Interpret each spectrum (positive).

MsmsSpectrum(spectrum="S1", selected_ion_mz=412.0941, mz_values=[86.0928,137.0583,167.0355,175.0353,177.1237,182.0747,189.1291,193.0107,199.1059,201.1386,206.0280,212.0254,216.1443,226.0317,228.0150,232.9941,245.0436,247.0401,259.0927,273.0279,281.0382,295.1481,298.0633,299.0506,299.1448,303.1088,333.0906,334.0624,340.1627,368.1053,369.1240,375.0909,391.0368,392.0612,410.2290,412.0923], intensity_values=[9,10,10,8,7,11,8,9,10,9,11,23,9,10,9,8,9,9,8,9,10,9,8,15,9,8,9,8,8,27,9,14,9,8,11,100], assignment=["","","C5H11O4S+","","","","","","","C13H17N2+","C10H8NO2S+","","","C13H8NOS+","","","","","","","","","","","","C17H16N2NaO2+","C16H17N2O4S+","","","C17H19N3NaO3S+","","","","","","C18H19N3NaO5S+ precursor"])
Interpretation: Likely cefprozil, CC=CC1=C(C(=O)O)N2C(=O)C(NC(=O)C(N)c3ccc(O)cc3)C2SC1 or a close isomer (C18H19N3O5S, [M+Na]+). Another ion of the same compound would help confirm this. (p = 0.80). Elutes at 2.4 min.

MsmsSpectrum(spectrum="S2", selected_ion_mz=373.0869, mz_values=[113.9959,114.9966,115.9902,120.0225,120.9728,124.0677,128.0513,137.0002,139.0135,145.0647,149.0566,166.0336,166.0433,179.0613,180.0503,184.0375,195.1501,207.0304,208.0397,233.0326,233.7496,261.0294,282.0724,326.1765,327.0842,345.1080,371.1834], intensity_values=[100,4,5,4,4,6,5,6,6,9,18,11,14,4,13,5,4,11,23,5,5,6,8,5,13,5,7], assignment=["","","","","","","C6H10NS+","C2H5N2O3S+","C5H3N2O3+","C10H9O+","C4H9N2O4+","","","","","C11H6NO2+","","C7H11O5S+","","","","","C16H12NO4+","","","",""])
Interpretation: Tentative composition C18H17N2O5S+. Another ion of the same compound would help confirm this. (p = 0.89). Elutes at 2.4 min.

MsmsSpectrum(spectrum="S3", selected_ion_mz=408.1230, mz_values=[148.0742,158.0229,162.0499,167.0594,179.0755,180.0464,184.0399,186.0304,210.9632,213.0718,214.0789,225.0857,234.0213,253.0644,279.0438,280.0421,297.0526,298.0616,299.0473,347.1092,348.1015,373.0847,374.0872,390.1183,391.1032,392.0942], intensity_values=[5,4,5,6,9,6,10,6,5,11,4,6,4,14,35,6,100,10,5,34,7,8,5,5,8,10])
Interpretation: Ranked ion formulas (unconfirmed): C18H22N3O6S+, score 0.39. Elutes at 2.4 min.

MsmsSpectrum(spectrum="S4", selected_ion_mz=304.1290, mz_values=[101.0629,129.0620,130.0616,131.0663,143.1006,147.0742,158.0532,175.0841,176.0715,241.0952,258.1234,286.1176,287.1072,288.1028,302.1944,304.1293], intensity_values=[9,21,100,12,4,24,10,13,5,14,7,8,11,5,6,41], assignment=["","","","","","C5H11N2O3+","","C10H11N2O+","C10H10NO2+","C14H13N2O2+","C14H16N3O2+","C15H16N3O3+","","","","C15H18N3O4+ precursor"])
Interpretation: [M+H]+ of C15H17N3O4; best candidate, uncertain: indol-3-ylacetylglutamine, NC(=O)CCC(NC(=O)Cc1c[nH]c2ccccc12)C(=O)O. (p = 0.63). Elutes at 2.4 min.
Chance of each structure for C15H17N3O4 [M+H]+: 63% indol-3-ylacetylglutamine, NC(=O)CCC(NC(=O)Cc1c[nH]c2ccccc12)C(=O)O | 5% NC(=O)CCC(NC(=O)Cc1cc2ccccc2[nH]1)C(=O)O | 32% none of these

MsmsSpectrum(spectrum="S5", selected_ion_mz=377.1461, mz_values=[93.0712,121.0929,127.0745,142.9974,149.0560,150.0612,155.0739,167.1063,169.0926,172.0844,184.0401,189.9839,240.1297,243.0361,243.0859,244.0879,250.0843,285.1044,316.0833,326.0461,358.1414,358.9988,359.1432,360.1196,377.1456], intensity_values=[3,2,2,2,9,5,3,1,2,2,1,2,3,2,35,5,1,2,2,2,1,2,3,2,100], assignment=["C7H9+","","C7H11O2+","C5H3O5+","C4H9N2O4+","","","C10H15O2+","","C10H10N3+","C11H6NO2+","","","C7H7N4O6+","","","C16H12NO2+","C12H17N2O6+","C16H14NO6+","","","","","C17H18N3O6+","C17H21N4O6+ precursor"])
Interpretation: Likely Riboflavin, Cc1cc2nc3c(=O)[nH]c(=O)nc-3n(CC(O)C(O)C(O)CO)c2cc1C (C17H20N4O6, [M+H]+). (p = 0.82). Elutes at 2.4 min.
Chance of each structure for C17H20N4O6 [M+H]+: 82% Riboflavin, Cc1cc2nc3c(=O)[nH]c(=O)nc-3n(CC(O)C(O)C(O)CO)c2cc1C | 5% Cc1ccc2c(nc3c(=O)[nH]c(=O)nc-3n2CC(O)C(O)C(O)CO)c1C | 5% Cc1cc2nc3[nH]c(=O)n(CC(O)C(O)C(O)CO)c(=O)c3nc2cc1C | 8% none of these

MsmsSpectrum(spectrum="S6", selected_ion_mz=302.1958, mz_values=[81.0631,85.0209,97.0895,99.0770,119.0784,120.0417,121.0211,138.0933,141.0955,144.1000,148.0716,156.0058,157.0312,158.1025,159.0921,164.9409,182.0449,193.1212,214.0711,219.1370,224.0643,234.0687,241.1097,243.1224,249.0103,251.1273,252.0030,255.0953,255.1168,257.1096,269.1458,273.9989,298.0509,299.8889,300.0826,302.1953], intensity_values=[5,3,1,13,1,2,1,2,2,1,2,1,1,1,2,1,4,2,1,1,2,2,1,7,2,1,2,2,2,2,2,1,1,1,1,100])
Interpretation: Tentative composition C15H28NO5+. This scan alone may not settle the call. Elutes at 2.5 min.

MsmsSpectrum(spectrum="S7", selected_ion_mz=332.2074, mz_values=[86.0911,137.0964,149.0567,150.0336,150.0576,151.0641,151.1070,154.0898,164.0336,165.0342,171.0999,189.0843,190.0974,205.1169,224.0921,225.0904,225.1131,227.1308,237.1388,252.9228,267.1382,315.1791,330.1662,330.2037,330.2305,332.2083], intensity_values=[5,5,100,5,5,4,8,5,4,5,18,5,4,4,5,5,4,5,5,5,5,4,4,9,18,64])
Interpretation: Tentative composition C16H30NO6+. This scan alone may not settle the call. Much of the strong signal is not assigned to this ion. Elutes at 2.5 min.

MsmsSpectrum(spectrum="S8", selected_ion_mz=390.1115, mz_values=[94.0589,113.0288,140.0684,157.0254,166.0298,168.0279,184.0402,185.0464,186.0557,207.0756,298.1180,326.1133,329.1010,344.0914,344.1234,345.0962,345.1246,373.0939,390.1082], intensity_values=[4,15,22,7,42,4,100,8,30,22,4,4,6,6,12,5,6,5,26], assignment=["","","C7H10NO2+","","C8H8NOS+","C7H6NO4+","","","","C10H11N2O3+","","","","","C17H18N3O5+","","","","C18H20N3O5S+ precursor"])
Interpretation: Likely cefprozil, CC=CC1=C(C(=O)O)N2C(=O)C(NC(=O)C(N)c3ccc(O)cc3)C2SC1 or a close isomer (C18H19N3O5S, [M+H]+). (p = 0.72). Elutes at 2.6 min.
Chance of each structure for C18H19N3O5S [M+H]+: 72% cefprozil, CC=CC1=C(C(=O)O)N2C(=O)C(NC(=O)C(N)c3ccc(O)cc3)C2SC1 | 8% CCC1OC(=O)C2=C1CSC(C1NC(=O)C(c3ccc(O)cc3)NC1=O)N2 | 5% CCC1OC(=O)C2=C1CSC1C(NC(=O)C(N)c3ccc(O)cc3)C(=O)N21 | 3% NC(C(=O)NC1C(=O)N2C(C(=O)O)=C(C3CC3)CSC12)c1ccc(O)cc1 | 12% none of these

MsmsSpectrum(spectrum="S9", selected_ion_mz=566.1446, mz_values=[166.0277,184.0410,185.0455,186.0378,337.1038,390.1105], intensity_values=[24,100,6,6,10,18], assignment=["","C8H10NO2S+","","","","C18H20N3O5S+"])
Interpretation: Tentative composition C24H28N3O11S+. (p = 0.60). Elutes at 2.6 min.

MsmsSpectrum(spectrum="S10", selected_ion_mz=272.1853, mz_values=[85.0200,99.0387,111.0789,115.0279,120.0797,135.1176,144.0931,147.1062,152.0327,153.0880,156.0061,165.0906,189.1276,194.0796,201.0846,213.1124,214.0670,214.1120,229.1256,242.9659,249.1093,255.1213,265.2037,272.1859], intensity_values=[9,2,2,1,2,2,2,2,1,2,1,2,2,2,1,15,1,2,1,1,2,2,1,100], assignment=["","","C7H11O+","","C8H10N+","C10H15+","","","","","","","C13H17O+","","","C11H17O4+","","","","","","","","C14H26NO4+ precursor"])
Interpretation: Likely formula C14H25NO4 ([M+H]+, ion C14H26NO4+). This scan alone may not settle the call. (p = 0.75). Elutes at 2.6 min.

MsmsSpectrum(spectrum="S11", selected_ion_mz=412.0932, mz_values=[83.0770,118.0605,139.0169,162.0503,178.0443,184.0484,207.0291,216.1147,218.1085,219.1721,229.0548,233.1314,235.0936,235.1287,237.0670,238.1076,239.1384,251.1083,269.0257,273.0299,274.0316,275.0280,291.0446,291.1984,293.0399,297.0309,334.1107,350.0826,366.1086,368.1056,369.1187,387.0906,388.0854,391.1185,392.1142,412.0951], intensity_values=[4,7,3,4,3,3,6,6,3,3,5,4,3,4,3,5,6,5,3,65,14,3,8,5,3,3,4,4,8,49,9,4,5,4,7,100], assignment=["","","","","","","","","","","","","","","","C12H16NO4+","","","","","","","","","C15H10NaO5+","","","","","C17H19N3NaO3S+","","","","","","C18H19N3NaO5S+ precursor"])
Interpretation: [M+Na]+ of C18H19N3O5S; a weak lead is cefprozil, CC=CC1=C(C(=O)O)N2C(=O)C(NC(=O)C(N)c3ccc(O)cc3)C2SC1 or something close to it. Another ion of the same compound would help confirm this. (p = 0.66). Elutes at 2.6 min.

MsmsSpectrum(spectrum="S12", selected_ion_mz=412.0934, mz_values=[118.0597,130.0574,133.1012,140.0712,152.0721,153.0544,162.0426,165.0884,166.0294,167.0375,175.1483,184.0359,186.0376,189.0528,193.1572,201.1610,206.0371,207.0290,219.1418,220.1310,236.0915,272.9670,273.0280,289.1149,291.0327,320.0200,340.0971,350.0976,366.1002,368.1037,369.0851,369.1089,370.1048,392.1164,410.2496,412.0930], intensity_values=[4,5,4,4,5,6,6,4,4,4,4,4,4,4,5,4,6,8,5,5,6,4,34,5,6,5,4,4,6,54,5,7,4,11,5,100], assignment=["C3H8N3O2+","","C10H13+","C7H10NO2+","","C8H9O3+","","C8H14NaO2+","","C5H11O4S+","","","","","","","","","","","C12H14NO4+","","","","C14H11O5S+","","","C18H17NNaO5+","","C17H19N3NaO3S+","C17H18N2NaO4S+","","","","","C18H19N3NaO5S+ precursor"])
Interpretation: [M+Na]+ of C18H19N3O5S; a weak lead is cefprozil, CC=CC1=C(C(=O)O)N2C(=O)C(NC(=O)C(N)c3ccc(O)cc3)C2SC1 or something close to it. Another ion of the same compound would help confirm this. (p = 0.65). Elutes at 2.6 min.

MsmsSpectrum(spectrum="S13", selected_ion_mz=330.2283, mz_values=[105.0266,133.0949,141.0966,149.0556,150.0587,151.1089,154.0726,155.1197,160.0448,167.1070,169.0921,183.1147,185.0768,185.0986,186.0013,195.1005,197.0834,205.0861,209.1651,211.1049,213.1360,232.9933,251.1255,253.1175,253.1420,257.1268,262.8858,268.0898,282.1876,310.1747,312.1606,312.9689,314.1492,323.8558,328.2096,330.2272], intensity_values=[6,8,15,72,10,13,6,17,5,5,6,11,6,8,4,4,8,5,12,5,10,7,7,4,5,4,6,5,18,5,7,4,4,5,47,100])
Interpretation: Tentative composition C17H32NO5+. This scan alone may not settle the call. Elutes at 2.6 min.

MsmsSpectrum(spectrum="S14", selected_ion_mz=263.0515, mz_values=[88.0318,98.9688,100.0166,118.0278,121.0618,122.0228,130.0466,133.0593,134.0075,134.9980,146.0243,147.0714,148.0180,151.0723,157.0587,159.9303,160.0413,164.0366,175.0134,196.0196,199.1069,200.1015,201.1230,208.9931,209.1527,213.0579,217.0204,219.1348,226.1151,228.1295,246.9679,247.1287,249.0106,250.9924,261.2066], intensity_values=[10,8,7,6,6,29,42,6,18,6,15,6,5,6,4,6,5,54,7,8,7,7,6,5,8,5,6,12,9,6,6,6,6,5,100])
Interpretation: Tentative composition C9H15N2O3S2+. Much of the strong signal is not assigned to this ion. Elutes at 2.6 min.

MsmsSpectrum(spectrum="S15", selected_ion_mz=412.0935, mz_values=[89.0511,118.0602,133.0898,159.0281,161.1352,163.0558,169.0237,172.0961,185.0347,201.1438,206.0201,207.0341,217.0873,219.1331,221.1135,229.0474,235.9828,237.1450,239.1037,241.1000,250.1257,260.1249,265.0919,273.0275,273.2021,274.0378,275.0288,287.0119,300.1901,323.1346,325.8800,366.1033,368.1058,380.0606,395.1646,412.0914], intensity_values=[9,9,8,7,7,7,6,8,7,7,8,8,8,10,7,11,7,9,6,7,8,10,7,25,9,16,9,8,8,7,7,7,57,7,6,100], assignment=["","C3H8N3O2+","","C6H7O5+","","","","C8H14NO3+","","","","","","","","","","","","","","","C14H14N2NaO2+","","","","","","","","","C17H17N3NaO5+","C17H19N3NaO3S+","","","C18H19N3NaO5S+ precursor"])
Interpretation: [M+Na]+ of C18H19N3O5S; a weak lead is cefprozil, CC=CC1=C(C(=O)O)N2C(=O)C(NC(=O)C(N)c3ccc(O)cc3)C2SC1 or something close to it. Another ion of the same compound would help confirm this. (p = 0.65). Elutes at 2.6 min.

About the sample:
Sample origin: Homo sapiens
Acquired on: maXis
Run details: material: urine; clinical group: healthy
Data set: DrugMetabolism
